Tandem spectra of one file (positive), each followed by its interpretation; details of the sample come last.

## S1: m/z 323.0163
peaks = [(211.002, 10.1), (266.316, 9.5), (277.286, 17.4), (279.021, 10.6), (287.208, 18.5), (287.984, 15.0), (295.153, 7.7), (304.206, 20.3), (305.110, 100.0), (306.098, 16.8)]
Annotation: Ion formula probably C9H13N2O7P2+. A better scan would help confirm this. Much of the strong signal is not assigned to this ion. Elutes at 155 s.

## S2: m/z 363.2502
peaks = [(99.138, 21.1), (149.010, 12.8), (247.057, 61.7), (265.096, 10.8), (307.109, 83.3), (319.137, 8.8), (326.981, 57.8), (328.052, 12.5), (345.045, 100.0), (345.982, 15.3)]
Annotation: Ion formula probably C22H35O4+. A better scan would help confirm this. Much of the strong signal is not assigned to this ion. Elutes at 158 s.

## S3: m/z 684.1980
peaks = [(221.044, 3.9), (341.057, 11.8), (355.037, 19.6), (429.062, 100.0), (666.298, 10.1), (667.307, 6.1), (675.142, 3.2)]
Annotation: Likely siloxane background ion. A better scan would help confirm this. Confidence 0.93. Elutes at 159 s.

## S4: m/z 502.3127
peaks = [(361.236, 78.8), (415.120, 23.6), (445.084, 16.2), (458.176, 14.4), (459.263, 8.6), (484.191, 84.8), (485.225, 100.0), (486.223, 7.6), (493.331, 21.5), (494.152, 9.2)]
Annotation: Ion formula probably C29H44NO6+. A better scan would help confirm this. Much of the strong signal is not assigned to this ion. Elutes at 165 s.

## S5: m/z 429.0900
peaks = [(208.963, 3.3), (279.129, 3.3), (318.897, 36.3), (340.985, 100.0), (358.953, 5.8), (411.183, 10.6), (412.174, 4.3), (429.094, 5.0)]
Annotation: Likely inorganic or metal-containing ion. Confidence 0.80. Elutes at 167 s.

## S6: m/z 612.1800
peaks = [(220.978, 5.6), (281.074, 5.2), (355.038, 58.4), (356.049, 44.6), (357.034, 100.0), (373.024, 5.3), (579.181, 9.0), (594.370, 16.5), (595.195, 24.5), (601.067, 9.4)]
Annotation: Likely siloxane background ion. A better scan would help confirm this. Confidence 0.93. Elutes at 168 s.

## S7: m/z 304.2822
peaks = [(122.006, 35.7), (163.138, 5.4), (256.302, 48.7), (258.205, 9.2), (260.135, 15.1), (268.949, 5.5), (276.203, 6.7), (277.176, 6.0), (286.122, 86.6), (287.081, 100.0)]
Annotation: Composition C17H38NO3+; not identified further. A better scan would help confirm this. Much of the strong signal is not assigned to this ion. Elutes at 174 s.

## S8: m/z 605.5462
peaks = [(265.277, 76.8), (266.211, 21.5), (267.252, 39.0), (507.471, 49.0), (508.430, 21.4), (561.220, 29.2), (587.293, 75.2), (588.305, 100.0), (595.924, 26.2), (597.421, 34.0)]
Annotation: Composition C39H73O4+; not identified further. A better scan would help confirm this. Much of the strong signal is not assigned to this ion. Elutes at 178 s.

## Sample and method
Organism or sample type: Homo sapiens
Mass spectrometer: LTQ Orbitrap Velos
Preparation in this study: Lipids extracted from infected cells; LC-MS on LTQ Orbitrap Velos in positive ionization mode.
Sample: time: 24 h post-infection; dose: MOI 5; method: lipidomics, positive ionization, LTQ Orbitrap Velos; strain: 2B4; treatment: icSARS-CoV delta ORF6 mutant infection; material: cells
Project: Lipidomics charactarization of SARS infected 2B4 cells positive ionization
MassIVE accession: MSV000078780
